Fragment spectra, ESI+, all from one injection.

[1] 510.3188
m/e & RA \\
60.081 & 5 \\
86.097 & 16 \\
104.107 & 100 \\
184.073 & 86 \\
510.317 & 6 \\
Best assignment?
A weak lead: LPC 16:1;O, C24H48NO8P, [M+H]+. Estimated probability 0.95. It comes off at 5.4 min.
Peak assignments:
- 510.317: precursor
- 184.073: C5H15NO4P+
- 104.107: C5H14NO+
- 86.097: C5H12N+
- 60.081: C3H10N+

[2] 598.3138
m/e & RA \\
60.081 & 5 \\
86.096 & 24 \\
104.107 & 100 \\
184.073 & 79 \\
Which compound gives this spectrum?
Candidate ion formulas, none certain: C30H49NO9P+ (score 0.60, explains 73%); C35H45NNaO6+ (score 0.10, explains 73%). Top candidate: [M+H]+ of C30H48NO9P. Under C30H49NO9P+: peaks explained: 184.073 C5H15NO4P+, 104.107 C5H14NO+, 86.096 C5H12N+, 60.081 C3H10N+. It comes off at 5.5 min.

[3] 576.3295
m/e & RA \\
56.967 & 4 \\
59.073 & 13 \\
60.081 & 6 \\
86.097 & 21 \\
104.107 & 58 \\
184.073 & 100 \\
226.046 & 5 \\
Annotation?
C28H51NO9P+; most likely C28H50NO9P as [M+H]+. No structure assigned. Likely class: Glycerophospholipids. Estimated probability 0.96. It comes off at 5.5 min.
Peak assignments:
- 184.073: C5H15NO4P+
- 104.107: C5H14NO+
- 86.097: C5H12N+
- 60.081: C3H10N+

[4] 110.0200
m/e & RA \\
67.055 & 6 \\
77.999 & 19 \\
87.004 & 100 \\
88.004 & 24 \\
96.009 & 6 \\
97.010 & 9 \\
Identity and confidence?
Probably not a sample metabolite as such: magnesium adduct ion, MgC2H4N3O+. A better scan would help confirm this. Estimated probability 0.89. It comes off at 5.5 min.

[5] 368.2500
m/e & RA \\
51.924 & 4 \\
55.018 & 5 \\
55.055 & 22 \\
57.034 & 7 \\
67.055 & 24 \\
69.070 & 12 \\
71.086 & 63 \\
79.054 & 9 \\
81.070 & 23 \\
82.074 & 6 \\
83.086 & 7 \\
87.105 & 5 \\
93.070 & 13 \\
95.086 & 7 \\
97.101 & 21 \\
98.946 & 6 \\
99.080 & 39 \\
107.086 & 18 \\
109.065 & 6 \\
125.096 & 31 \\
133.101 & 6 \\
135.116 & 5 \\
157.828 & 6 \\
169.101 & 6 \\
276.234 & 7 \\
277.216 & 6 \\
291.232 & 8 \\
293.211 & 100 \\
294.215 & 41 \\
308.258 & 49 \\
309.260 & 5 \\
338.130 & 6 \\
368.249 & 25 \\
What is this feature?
Low-mass fragments fit 133.101 C10H13+, 125.096 C8H13O+, 109.065 C7H9O+, 107.086 C8H11+, 99.080 C6H11O+, 97.101 C7H13+, 95.086 C7H11+, 93.070 C7H9+, 83.086 C6H11+, 81.070 C6H9+, 79.054 C6H7+, 71.086 C5H11+, 69.070 C5H9+, 67.055 C5H7+, 57.034 C3H5O+, 55.055 C4H7+. It comes off at 5.5 min.

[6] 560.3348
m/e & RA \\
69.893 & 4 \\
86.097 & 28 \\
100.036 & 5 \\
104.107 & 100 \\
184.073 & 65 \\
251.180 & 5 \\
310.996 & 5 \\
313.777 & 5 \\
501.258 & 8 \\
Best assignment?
Best ion formula, uncertain: C28H51NO8P+. Another ion of the same compound would help confirm this. Estimated probability 0.72. It comes off at 5.6 min.
Peak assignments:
- 251.180: C19H23+
- 184.073: C5H15NO4P+
- 104.107: C5H14NO+
- 86.097: C5H12N+

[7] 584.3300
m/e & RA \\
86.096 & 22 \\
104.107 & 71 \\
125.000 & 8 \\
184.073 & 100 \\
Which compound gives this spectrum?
Low-mass fragments fit 104.107 C5H14NO+, 86.096 C5H12N+. Possible markers: 104.107 (choline). It comes off at 5.6 min.

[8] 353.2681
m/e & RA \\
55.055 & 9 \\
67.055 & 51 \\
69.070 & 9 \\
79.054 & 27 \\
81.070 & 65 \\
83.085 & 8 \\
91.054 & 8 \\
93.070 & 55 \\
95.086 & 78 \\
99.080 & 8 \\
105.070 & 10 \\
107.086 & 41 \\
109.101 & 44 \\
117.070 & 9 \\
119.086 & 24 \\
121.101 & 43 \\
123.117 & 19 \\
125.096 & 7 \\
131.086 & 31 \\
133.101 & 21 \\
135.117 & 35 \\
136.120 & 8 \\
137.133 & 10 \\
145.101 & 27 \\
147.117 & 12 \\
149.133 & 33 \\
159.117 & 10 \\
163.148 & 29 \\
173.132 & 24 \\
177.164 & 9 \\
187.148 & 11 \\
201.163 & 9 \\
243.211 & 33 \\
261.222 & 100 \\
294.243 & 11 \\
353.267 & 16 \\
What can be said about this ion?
A weak lead: MG 18:3, C21H36O4, [M+H]+. Estimated probability 0.57. It comes off at 5.6 min.
Peak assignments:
- 353.267: precursor
- 261.222: C18H29O+ (C3H8O3 lost)
- 243.211: C18H27+
- 187.148: C14H19+
- 177.164: C13H21+
- 173.132: C13H17+
- 163.148: C12H19+
- 159.117: C12H15+
- 149.133: C11H17+
- 147.117: C11H15+
- 145.101: C11H13+
- 137.133: C10H17+
- 135.117: C10H15+
- 133.101: C10H13+
- 131.086: C10H11+
- 125.096: C8H13O+
- 123.117: C9H15+
- 121.101: C9H13+
- 119.086: C9H11+
- 117.070: C9H9+
- 109.101: C8H13+
- 107.086: C8H11+
- 105.070: C8H9+
- 99.080: C6H11O+
- 95.086: C7H11+
- 93.070: C7H9+
- 91.054: C7H7+
- 83.085: C6H11+
- 81.070: C6H9+
- 79.054: C6H7+
- 69.070: C5H9+
- 67.055: C5H7+
- 55.055: C4H7+

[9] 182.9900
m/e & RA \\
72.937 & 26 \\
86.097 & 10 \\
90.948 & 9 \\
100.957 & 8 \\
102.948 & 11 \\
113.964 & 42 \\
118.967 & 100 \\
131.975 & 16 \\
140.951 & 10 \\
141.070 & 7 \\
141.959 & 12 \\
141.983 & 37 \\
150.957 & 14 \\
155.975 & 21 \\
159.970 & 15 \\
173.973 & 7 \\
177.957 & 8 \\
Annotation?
Reads as inorganic or metal-containing ion. Estimated probability 0.80. It comes off at 5.6 min.

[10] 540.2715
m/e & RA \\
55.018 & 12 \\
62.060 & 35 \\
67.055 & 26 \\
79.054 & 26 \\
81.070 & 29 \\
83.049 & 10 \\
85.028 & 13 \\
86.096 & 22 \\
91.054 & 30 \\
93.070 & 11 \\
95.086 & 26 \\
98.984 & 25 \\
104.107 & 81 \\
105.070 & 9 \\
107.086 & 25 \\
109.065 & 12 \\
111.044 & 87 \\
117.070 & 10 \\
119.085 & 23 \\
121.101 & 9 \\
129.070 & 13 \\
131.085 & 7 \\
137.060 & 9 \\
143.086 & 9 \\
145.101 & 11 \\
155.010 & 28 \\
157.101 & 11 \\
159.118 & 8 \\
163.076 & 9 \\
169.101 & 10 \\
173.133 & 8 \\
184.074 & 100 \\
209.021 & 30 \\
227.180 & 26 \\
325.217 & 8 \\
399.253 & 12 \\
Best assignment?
Candidate ion formulas, none certain: C27H43NO8P+ (score 0.37, explains 100%). Mass differences fit C2H8NO4P to 399.253. Low-mass fragments fit 173.133 C13H17+, 169.101 C13H13+, 157.101 C12H13+, 145.101 C11H13+, 143.086 C11H11+, 131.085 C10H11+, 129.070 C10H9+, 121.101 C9H13+, 119.085 C9H11+, 117.070 C9H9+, 111.044 C6H7O2+, 109.065 C7H9O+, 107.086 C8H11+, 105.070 C8H9+, 104.107 C5H14NO+, 95.086 C7H11+, 93.070 C7H9+, 91.054 C7H7+, 86.096 C5H12N+, 85.028 C4H5O2+, 83.049 C5H7O+, 81.070 C6H9+, 79.054 C6H7+, 67.055 C5H7+, 62.060 C2H8NO+, 55.018 C3H3O+. Possible markers: 104.107 (choline), 91.054 (benzyl or tropylium). It comes off at 5.6 min.

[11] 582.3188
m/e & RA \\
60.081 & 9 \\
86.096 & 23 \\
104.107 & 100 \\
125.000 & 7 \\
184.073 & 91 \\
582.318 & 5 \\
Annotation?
Best ion formula, uncertain: C30H49NO8P+. Likely class: Glycerophospholipids. Estimated probability 0.76. It comes off at 5.7 min.
Peak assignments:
- 582.318: precursor
- 184.073: C5H15NO4P+
- 125.000: C2H6O4P+
- 104.107: C5H14NO+
- 86.096: C5H12N+
- 60.081: C3H10N+

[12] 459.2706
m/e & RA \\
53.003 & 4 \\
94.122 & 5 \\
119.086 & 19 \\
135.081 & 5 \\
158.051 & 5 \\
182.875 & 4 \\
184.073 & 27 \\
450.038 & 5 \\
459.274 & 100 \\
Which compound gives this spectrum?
Low-mass fragments fit 135.081 C9H11O+, 119.086 C9H11+. It comes off at 5.7 min.

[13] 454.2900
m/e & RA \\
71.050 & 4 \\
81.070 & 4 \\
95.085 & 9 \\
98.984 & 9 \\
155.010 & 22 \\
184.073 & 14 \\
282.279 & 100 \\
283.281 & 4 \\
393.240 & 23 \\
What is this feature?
Likely the lipid LPE 16:0 (C21H44NO7P, [M+H]+). Estimated probability 0.81. It comes off at 5.7 min.
Peak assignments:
- 393.240: C19H38O6P+ (C2H7NO lost)
- 282.279: C18H36NO+
- 184.073: C5H15NO4P+
- 155.010: C3H8O5P+
- 98.984: H4O4P+
- 95.085: C7H11+
- 81.070: C6H9+
- 71.050: C4H7O+

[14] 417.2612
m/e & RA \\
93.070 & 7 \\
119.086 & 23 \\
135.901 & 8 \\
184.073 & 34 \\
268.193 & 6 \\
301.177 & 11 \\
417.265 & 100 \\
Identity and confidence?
Low-mass fragments fit 119.086 C9H11+, 93.070 C7H9+. It comes off at 5.7 min.

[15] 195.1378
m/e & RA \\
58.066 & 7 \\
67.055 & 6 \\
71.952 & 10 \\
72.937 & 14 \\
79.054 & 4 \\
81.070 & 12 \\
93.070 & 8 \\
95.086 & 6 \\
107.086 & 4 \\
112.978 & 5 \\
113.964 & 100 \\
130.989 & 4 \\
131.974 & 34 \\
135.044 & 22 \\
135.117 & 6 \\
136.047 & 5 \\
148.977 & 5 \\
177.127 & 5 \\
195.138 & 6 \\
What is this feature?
C12H19O2+; most likely C12H18O2 as [M+H]+. No structure assigned. Much of the strong signal is not assigned to this ion. It comes off at 5.7 min.

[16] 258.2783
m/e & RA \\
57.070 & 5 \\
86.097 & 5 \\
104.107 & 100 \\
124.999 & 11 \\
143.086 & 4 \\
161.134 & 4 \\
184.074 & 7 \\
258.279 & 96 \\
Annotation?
C16H36NO+; most likely C16H35NO as [M+H]+. No structure assigned. Estimated probability 0.86. It comes off at 5.7 min.
Peak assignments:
- 258.279: precursor
- 104.107: C5H14NO+
- 86.097: C5H12N+
- 57.070: C4H9+

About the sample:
Species: Mus musculus
Instrument: Q Exactive
Preparation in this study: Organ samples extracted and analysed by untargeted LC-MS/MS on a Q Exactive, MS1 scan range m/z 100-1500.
Sex: female
Project: ABX 3D Mouse Plates 22-28
